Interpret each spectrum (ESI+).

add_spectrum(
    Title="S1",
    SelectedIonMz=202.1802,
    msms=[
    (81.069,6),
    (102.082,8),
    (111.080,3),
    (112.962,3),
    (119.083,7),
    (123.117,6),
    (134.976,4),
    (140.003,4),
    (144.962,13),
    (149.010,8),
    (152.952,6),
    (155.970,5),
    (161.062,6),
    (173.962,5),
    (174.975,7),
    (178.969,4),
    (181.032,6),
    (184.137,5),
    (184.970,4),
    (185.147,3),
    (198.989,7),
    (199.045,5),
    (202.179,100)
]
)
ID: Main product ions: 123.117 C9H15+, 81.069 C6H9+. Best ion formula, uncertain: C11H24NO2+. Elutes at 19 s.

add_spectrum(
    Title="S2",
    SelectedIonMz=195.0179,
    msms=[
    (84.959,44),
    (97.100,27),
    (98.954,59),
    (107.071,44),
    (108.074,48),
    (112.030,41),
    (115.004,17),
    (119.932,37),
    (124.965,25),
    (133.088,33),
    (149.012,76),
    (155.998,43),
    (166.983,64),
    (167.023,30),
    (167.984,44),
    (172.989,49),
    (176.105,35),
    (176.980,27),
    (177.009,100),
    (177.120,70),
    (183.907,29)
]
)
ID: Mass differences fit CO to 167.023, CH2O2 to 149.012. No formula scored well. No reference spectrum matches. Elutes at 52 s.

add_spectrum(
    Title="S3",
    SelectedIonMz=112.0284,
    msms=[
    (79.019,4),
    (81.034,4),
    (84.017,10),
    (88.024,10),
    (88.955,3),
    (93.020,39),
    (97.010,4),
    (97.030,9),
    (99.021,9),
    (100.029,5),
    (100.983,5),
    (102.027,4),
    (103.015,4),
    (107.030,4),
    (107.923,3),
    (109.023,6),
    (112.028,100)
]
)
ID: No formula scored well. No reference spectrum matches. Elutes at 111 s.

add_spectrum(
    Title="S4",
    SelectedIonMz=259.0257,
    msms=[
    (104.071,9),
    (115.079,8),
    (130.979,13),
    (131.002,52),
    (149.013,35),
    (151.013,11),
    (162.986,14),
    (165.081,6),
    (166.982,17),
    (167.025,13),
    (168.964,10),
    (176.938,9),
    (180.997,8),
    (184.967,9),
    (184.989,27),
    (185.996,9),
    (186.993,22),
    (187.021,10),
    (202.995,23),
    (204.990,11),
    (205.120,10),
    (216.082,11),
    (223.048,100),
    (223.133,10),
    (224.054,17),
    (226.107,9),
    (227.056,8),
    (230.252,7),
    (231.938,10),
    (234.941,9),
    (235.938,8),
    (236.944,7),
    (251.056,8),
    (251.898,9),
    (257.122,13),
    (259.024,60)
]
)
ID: Mass differences fit HCl to 223.048. Small ions: 104.071 C4H10NO2+. No formula scored well. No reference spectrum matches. Elutes at 133 s.

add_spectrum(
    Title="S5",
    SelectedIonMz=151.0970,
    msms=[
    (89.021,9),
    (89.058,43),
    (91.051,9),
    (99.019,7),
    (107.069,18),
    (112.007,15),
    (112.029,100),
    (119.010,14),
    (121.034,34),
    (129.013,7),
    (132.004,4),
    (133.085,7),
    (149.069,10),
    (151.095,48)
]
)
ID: Assigned ions: 133.085 C6H13O3+, 107.069 C4H11O3+. Best ion formula, uncertain: C6H15O4+. Much of the strong signal is not assigned to this ion. Elutes at 160 s.

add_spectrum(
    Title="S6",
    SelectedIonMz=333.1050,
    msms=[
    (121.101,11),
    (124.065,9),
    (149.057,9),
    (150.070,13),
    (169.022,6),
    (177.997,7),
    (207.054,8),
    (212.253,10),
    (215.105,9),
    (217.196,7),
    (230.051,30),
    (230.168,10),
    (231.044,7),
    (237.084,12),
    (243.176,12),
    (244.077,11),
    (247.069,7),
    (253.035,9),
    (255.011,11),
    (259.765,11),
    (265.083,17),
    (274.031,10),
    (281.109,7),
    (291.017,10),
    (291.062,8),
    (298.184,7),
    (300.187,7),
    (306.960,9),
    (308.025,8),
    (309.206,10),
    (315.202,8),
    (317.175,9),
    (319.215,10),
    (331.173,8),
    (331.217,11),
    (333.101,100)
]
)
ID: Mass differences fit C3H9N to 274.031. Small ions: 121.101 C9H13+. No formula scored well. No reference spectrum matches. Elutes at 172 s.

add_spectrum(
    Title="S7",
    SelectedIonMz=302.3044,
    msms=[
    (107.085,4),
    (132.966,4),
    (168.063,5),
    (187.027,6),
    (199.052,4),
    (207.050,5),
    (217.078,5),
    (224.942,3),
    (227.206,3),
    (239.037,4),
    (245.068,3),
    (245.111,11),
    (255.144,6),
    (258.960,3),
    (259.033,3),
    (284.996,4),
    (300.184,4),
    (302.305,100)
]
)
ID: Best ion formula, uncertain: C18H40NO2+. A better scan would help confirm this. Elutes at 218 s.

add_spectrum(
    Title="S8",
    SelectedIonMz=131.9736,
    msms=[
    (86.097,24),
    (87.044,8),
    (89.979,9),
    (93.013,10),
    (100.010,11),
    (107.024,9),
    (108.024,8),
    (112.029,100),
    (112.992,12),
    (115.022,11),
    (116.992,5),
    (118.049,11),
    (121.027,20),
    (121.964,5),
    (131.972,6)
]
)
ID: No formula scored well. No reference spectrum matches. Elutes at 233 s.

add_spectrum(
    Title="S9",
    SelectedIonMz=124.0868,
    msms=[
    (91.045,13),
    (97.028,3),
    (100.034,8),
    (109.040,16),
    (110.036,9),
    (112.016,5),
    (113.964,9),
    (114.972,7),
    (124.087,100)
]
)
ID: Best ion formula, uncertain: C6H10N3+. Elutes at 239 s.

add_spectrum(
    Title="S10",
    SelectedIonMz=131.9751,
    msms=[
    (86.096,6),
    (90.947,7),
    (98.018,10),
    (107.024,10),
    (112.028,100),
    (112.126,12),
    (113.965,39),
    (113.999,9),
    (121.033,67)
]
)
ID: Mass differences fit H2O to 113.965. No formula scored well. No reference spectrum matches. Elutes at 244 s.

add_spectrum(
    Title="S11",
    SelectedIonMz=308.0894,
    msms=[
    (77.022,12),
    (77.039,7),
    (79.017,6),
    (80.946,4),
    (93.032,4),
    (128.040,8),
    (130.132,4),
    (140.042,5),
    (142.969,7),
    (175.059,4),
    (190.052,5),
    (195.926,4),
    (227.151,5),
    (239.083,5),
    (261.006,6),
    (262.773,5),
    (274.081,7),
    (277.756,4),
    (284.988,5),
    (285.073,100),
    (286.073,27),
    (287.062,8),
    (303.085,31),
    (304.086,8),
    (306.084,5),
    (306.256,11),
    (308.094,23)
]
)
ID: Small ions: 79.017 C5H3O+, 77.039 C6H5+, 77.022 C2H5O3+. No formula scored well. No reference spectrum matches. Elutes at 265 s.

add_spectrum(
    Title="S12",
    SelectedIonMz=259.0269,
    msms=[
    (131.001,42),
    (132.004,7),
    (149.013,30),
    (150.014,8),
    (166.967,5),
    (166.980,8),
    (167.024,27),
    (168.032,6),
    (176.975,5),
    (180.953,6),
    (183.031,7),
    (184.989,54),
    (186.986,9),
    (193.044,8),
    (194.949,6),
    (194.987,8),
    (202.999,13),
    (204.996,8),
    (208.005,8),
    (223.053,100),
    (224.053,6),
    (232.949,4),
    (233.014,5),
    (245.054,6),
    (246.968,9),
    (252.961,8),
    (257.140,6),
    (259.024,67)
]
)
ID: Probably not a sample metabolite as such: iron adduct ion, FeC9H15O5+. A better scan would help confirm this. Elutes at 265 s.

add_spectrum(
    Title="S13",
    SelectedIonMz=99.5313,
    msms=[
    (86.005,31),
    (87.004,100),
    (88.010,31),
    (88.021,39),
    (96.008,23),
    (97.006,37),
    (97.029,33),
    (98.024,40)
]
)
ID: No formula scored well. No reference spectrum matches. Elutes at 272 s.

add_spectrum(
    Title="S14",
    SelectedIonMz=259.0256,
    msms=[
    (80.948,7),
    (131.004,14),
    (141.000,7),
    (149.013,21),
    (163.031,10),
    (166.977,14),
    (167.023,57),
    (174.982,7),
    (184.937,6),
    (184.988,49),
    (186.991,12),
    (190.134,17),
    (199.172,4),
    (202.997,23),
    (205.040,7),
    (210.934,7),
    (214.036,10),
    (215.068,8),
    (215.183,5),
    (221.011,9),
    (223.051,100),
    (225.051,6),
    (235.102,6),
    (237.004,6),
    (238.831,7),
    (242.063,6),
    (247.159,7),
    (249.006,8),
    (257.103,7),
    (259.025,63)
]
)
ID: Probably not a sample metabolite as such: iron adduct ion, FeC9H15O5+. A better scan would help confirm this. Elutes at 286 s.

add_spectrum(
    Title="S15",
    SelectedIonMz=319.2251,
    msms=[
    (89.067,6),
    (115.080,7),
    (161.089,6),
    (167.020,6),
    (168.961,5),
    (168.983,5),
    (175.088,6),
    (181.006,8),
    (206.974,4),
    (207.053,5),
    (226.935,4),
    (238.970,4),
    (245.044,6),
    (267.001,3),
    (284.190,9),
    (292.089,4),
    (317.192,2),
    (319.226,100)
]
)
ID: Best ion formula, uncertain: C20H31O3+. A better scan would help confirm this. Elutes at 337 s.

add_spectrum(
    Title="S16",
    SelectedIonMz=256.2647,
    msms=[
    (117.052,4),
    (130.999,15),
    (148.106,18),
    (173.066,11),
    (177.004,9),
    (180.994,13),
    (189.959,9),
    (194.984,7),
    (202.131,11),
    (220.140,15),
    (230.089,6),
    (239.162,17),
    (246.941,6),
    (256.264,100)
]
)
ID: Best ion formula, uncertain: C16H34NO+. A better scan would help confirm this. Elutes at 395 s.

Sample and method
Acquired on: maXis
This injection: run type: blank
Title: CalTech murine model autism study
MassIVE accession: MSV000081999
